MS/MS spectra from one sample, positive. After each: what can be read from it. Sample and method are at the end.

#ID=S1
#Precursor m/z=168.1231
45.0330 1000 <C2H5O+ (loss of C4H13NO3)>
46.0377 82
55.0598 60
70.0663 113
89.0607 165
92.0629 59
93.0703 54
97.0643 65 <C6H9O+ (loss of H9NO3)>
107.0471 54
109.0750 59
111.0913 59
$$$$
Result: Ion formula probably C6H18NO4+. Another ion of the same compound would help confirm this. Estimated probability 0.86. RT 2.5 min.

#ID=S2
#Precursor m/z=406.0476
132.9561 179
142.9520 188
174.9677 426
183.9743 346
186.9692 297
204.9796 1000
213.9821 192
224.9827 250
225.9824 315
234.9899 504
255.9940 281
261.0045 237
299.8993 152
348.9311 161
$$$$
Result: Formula: undetermined. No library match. RT 1.8 min.

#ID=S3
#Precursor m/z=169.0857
45.0337 1000 <C2H5O+ (loss of C7H8O2)>
66.0461 65
68.0486 65
72.9383 59
81.0342 61 <C5H5O+ (loss of C4H8O2)>
81.0705 104 <C6H9+ (loss of C3H4O3)>
89.0590 264 <C4H9O2+ (loss of C5H4O)>
90.0627 93
92.0482 70
97.0867 86
109.0647 52 <C7H9O+ (loss of C2H4O2)>
111.0907 180
120.0781 61
121.0638 70 <C8H9O+ (loss of CH4O2)>
$$$$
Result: Ion formula probably C9H13O3+. Estimated probability 0.79. RT 2.5 min.

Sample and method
Species: Nepenthes x ventrata
Instrument: Bruker Daltonics maXis series
Study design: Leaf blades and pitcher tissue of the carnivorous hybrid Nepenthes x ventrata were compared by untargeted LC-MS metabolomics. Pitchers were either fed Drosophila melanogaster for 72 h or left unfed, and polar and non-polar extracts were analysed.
Extract: non-polar (MTBE)
Method: diluted 1:10 injection, positive mode
Material: pitcher tissue
Time: 72 h
Treatment: untreated (no prey)
Project: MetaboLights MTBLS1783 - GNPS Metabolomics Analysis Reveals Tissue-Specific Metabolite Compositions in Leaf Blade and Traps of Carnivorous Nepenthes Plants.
